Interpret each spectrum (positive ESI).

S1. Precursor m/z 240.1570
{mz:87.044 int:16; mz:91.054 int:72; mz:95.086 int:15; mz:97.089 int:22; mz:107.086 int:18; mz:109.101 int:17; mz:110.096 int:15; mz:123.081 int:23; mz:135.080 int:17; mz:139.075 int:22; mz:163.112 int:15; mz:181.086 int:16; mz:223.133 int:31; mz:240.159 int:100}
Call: Fragments with one fitting formula: 87.044 C4H7O2+. RT 5.9 min.

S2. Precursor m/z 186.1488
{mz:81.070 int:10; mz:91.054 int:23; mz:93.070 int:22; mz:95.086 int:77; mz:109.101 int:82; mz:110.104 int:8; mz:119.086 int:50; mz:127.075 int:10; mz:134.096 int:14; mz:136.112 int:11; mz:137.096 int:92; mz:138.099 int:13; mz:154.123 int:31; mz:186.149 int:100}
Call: Fragments with one fitting formula: 109.101 C8H13+, 95.086 C7H11+, 81.070 C6H9+. RT 5.8 min.

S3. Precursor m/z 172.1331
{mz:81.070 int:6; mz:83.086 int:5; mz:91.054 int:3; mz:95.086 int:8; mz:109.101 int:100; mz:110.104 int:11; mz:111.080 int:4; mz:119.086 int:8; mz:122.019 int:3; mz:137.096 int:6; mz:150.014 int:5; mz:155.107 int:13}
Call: Fragments with one fitting formula: 109.101 C8H13+, 95.086 C7H11+, 83.086 C6H11+, 81.070 C6H9+. RT 5.8 min.

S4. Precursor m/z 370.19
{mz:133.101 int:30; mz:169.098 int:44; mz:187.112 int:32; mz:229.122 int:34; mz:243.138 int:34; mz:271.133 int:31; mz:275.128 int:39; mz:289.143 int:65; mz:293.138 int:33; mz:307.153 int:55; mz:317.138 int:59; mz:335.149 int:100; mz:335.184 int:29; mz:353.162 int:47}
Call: Likely calcium adduct ion: CaC17H32NO5+. RT 5.8 min.

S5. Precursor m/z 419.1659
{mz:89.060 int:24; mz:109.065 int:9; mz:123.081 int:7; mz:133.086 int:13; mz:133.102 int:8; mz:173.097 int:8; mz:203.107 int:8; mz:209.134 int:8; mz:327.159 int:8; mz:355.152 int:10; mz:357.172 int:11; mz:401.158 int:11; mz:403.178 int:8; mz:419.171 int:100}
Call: Fragments with one fitting formula: 133.102 C10H13+, 89.060 C4H9O2+. Commonly read as 89.060 (polyethylene glycol unit), though other structures fit. RT 5.9 min.

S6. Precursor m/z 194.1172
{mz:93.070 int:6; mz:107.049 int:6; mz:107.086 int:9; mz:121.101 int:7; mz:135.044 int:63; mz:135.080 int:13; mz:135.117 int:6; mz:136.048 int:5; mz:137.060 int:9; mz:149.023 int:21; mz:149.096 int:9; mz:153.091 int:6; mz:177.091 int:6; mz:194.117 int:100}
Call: Fragments with one fitting formula: 121.101 C9H13+, 107.086 C8H11+, 93.070 C7H9+. RT 5.9 min.

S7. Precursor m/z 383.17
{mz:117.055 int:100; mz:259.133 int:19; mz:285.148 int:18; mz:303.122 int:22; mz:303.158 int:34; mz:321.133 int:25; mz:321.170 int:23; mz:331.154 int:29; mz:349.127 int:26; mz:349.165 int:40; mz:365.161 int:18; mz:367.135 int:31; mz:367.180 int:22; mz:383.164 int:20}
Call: Fragments with one fitting formula: 117.055 C5H9O3+. RT 5.8 min.

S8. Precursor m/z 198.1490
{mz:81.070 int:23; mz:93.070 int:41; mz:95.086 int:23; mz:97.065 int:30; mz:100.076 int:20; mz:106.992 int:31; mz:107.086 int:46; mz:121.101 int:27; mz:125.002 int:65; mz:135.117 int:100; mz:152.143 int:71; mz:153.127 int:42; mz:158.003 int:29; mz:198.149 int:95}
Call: Fragments with one fitting formula: 152.143 C10H18N+, 135.117 C10H15+, 121.101 C9H13+, 107.086 C8H11+, 95.086 C7H11+, 93.070 C7H9+, 81.070 C6H9+. RT 5.9 min.

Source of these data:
Source given for the study: environmental samples
MS platform: Q Exactive
Preparation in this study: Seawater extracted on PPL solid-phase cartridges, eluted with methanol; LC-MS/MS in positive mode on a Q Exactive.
Extract: PPL solid-phase extraction
Method: positive mode
Material: seawater dissolved organic matter
Study: Marine DOM Hawaii K-Bay Survey
Accession: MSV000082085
